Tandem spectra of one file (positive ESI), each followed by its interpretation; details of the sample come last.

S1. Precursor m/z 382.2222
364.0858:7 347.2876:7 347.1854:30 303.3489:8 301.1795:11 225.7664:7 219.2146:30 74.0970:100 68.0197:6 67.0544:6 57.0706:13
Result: Tentative composition C20H32NO6+. (p = 0.82). It comes off at 7.5 min.
Peak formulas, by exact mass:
57.0706: C4H9+
67.0544: C5H7+
347.1854: C20H27O5+ loss of H2O + NH3

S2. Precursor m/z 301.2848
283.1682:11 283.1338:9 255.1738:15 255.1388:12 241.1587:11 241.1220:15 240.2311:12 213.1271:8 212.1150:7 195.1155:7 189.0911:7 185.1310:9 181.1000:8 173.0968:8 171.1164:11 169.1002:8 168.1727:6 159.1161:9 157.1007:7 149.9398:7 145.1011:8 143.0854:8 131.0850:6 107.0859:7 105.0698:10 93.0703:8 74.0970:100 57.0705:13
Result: Tentative composition C17H37N2O2+. A better scan would help confirm this. (p = 0.84). It comes off at 7.5 min.
Peak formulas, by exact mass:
57.0705: C4H9+
74.0970: C4H12N+
93.0703: C7H9+
105.0698: C8H9+ loss of C9H28N2O2
107.0859: C8H11+ loss of C9H26N2O2
131.0850: C10H11+ loss of C7H26N2O2
145.1011: C11H13+ loss of C6H24N2O2

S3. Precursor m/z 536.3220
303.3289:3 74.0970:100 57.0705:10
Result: Fragments with one fitting formula: 74.0970 C4H12N+. Candidate ion formulas, none certain: C29H46NO8+, score 0.38. It comes off at 7.5 min.

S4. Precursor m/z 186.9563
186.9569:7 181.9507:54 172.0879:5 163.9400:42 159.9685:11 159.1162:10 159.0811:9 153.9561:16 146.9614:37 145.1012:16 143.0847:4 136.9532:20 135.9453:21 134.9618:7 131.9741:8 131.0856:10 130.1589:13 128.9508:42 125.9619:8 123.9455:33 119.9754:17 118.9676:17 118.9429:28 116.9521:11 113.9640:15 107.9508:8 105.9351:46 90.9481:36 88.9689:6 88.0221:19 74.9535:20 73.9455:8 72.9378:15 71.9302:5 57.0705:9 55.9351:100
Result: Reads as inorganic or metal-containing ion. (p = 0.80). It comes off at 7.2 min.

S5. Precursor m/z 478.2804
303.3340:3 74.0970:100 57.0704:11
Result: Fragments with one fitting formula: 74.0970 C4H12N+, 57.0704 C4H9+. Candidate ion formulas, none certain: C26H40NO7+, score 0.40. It comes off at 7.3 min.

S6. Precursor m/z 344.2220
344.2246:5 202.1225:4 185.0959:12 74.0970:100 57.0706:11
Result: Tentative composition C21H30NO3+. (p = 0.85). It comes off at 7.4 min.
Peak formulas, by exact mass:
57.0706: C4H9+
74.0970: C4H12N+
185.0959: C13H13O+ loss of C8H17NO2
344.2246: precursor

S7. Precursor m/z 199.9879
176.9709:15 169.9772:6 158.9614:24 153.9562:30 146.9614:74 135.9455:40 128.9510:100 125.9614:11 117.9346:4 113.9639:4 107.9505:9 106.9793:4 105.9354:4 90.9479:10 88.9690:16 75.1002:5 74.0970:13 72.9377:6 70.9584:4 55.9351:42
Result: Reads as inorganic or metal-containing ion. (p = 0.80). It comes off at 7.2 min.

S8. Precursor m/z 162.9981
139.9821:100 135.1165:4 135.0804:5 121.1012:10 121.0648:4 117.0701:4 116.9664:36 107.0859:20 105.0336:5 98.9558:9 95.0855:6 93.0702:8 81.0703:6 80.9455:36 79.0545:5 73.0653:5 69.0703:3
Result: Reads as inorganic or metal-containing ion. A better scan would help confirm this. (p = 0.78). It comes off at 7.5 min.

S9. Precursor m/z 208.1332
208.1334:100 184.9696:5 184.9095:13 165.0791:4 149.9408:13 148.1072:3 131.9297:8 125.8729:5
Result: Reads as inorganic or metal-containing ion. (p = 0.80). It comes off at 7.3 min.

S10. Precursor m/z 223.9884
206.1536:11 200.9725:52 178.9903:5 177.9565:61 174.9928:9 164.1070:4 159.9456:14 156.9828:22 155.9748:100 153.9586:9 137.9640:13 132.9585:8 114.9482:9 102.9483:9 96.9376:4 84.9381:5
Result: Reads as inorganic or metal-containing ion. (p = 0.80). It comes off at 7.3 min.

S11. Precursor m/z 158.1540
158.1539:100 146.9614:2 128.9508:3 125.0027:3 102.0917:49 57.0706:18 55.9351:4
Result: Likely formula C9H19NO ([M+H]+, ion C9H20NO+). (p = 0.87). It comes off at 7.3 min.
Ranked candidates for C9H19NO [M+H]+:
3-methyl-N-(2-methylpropyl)butanamide, CC(C)CNC(=O)CC(C)C, p=0.06
N-(2-methylpropyl)pentanamide, CCCCC(=O)NCC(C)C, p=0.06
N,N-dibutylformamide, CCCCN(C=O)CCCC, p=0.05
something else, p=0.83
Peak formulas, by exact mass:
57.0706: C4H9+ loss of C5H11NO
102.0917: C5H12NO+ loss of C4H8
158.1539: precursor

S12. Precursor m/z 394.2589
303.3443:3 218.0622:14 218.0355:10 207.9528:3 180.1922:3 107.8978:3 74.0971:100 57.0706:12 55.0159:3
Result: Ion formula C22H36NO5+; adduct and structure open. A better scan would help confirm this. (p = 0.97). It comes off at 7.2 min.
Peak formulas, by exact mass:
57.0706: C4H9+
74.0971: C4H12N+

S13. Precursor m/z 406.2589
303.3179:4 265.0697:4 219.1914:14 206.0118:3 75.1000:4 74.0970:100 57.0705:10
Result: Tentative composition C23H36NO5+. Another ion of the same compound would help confirm this. (p = 0.70). It comes off at 7.4 min.
Peak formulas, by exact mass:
57.0705: C4H9+
74.0970: C4H12N+

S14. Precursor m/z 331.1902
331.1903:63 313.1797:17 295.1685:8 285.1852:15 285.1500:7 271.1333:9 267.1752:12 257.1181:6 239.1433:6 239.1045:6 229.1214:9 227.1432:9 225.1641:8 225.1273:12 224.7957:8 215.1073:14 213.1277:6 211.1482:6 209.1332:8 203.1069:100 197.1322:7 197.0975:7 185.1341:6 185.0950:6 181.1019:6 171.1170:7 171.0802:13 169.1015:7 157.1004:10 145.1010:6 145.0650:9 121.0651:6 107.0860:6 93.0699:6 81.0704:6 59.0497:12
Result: Likely 15-Hydroxy-7-oxodehydroabietic acid, CC(C)(O)c1ccc2c(c1)C(=O)CC1C(C)(C(=O)O)CCCC21C (C20H26O4, [M+H]+). (p = 0.75). It comes off at 7.4 min.
Ranked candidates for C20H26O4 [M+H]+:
15-Hydroxy-7-oxodehydroabietic acid, CC(C)(O)c1ccc2c(c1)C(=O)CC1C(C)(C(=O)O)CCCC21C, p=0.75
something else, p=0.25
Peak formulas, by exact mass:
59.0497: C3H7O+
81.0704: C6H9+
93.0699: C7H9+
107.0860: C8H11+
121.0651: C8H9O+
145.0650: C10H9O+ loss of C10H18O3
145.1010: C11H13+ loss of C9H14O4
169.1015: C13H13+ loss of C7H14O4
171.0802: C12H11O+ loss of C8H16O3
171.1170: C13H15+ loss of C7H12O4
181.1019: C14H13+ loss of C6H14O4
197.0975: C14H13O+ loss of C6H14O3
197.1322: C15H17+ loss of C5H10O4
203.1069: C13H15O2+ loss of C7H12O2
209.1332: C16H17+ loss of C4H10O4
211.1482: C16H19+ loss of C4H8O4
213.1277: C15H17O+ loss of C5H10O3
215.1073: C14H15O2+ loss of C6H12O2
225.1273: C16H17O+ loss of C4H10O3
225.1641: C17H21+ loss of C3H6O4
227.1432: C16H19O+ loss of C4H8O3
239.1433: C17H19O+ loss of C3H8O3
257.1181: C16H17O3+ loss of C4H10O
267.1752: C19H23O+ loss of CH2O2 + H2O
271.1333: C17H19O3+ from *c1ccc2c(c1)C(=O)CC1C(C)(C(=O)O)CCCC21C
285.1500: C18H21O3+ loss of C2H6O
285.1852: C19H25O2+ loss of CH2O2
313.1797: C20H25O3+ loss of H2O
331.1903: precursor

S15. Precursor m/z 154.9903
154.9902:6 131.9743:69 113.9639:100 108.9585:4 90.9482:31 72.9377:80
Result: Reads as inorganic or metal-containing ion. (p = 0.80). It comes off at 7.5 min.

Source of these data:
Source given for the study: environmental samples
Acquired on: Q Exactive
Study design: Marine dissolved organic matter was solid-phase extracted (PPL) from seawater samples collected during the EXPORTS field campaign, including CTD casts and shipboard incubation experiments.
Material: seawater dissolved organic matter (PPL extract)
Method: LC-MS/MS positive mode, Q Exactive
Setting: shipboard incubation experiment
Project: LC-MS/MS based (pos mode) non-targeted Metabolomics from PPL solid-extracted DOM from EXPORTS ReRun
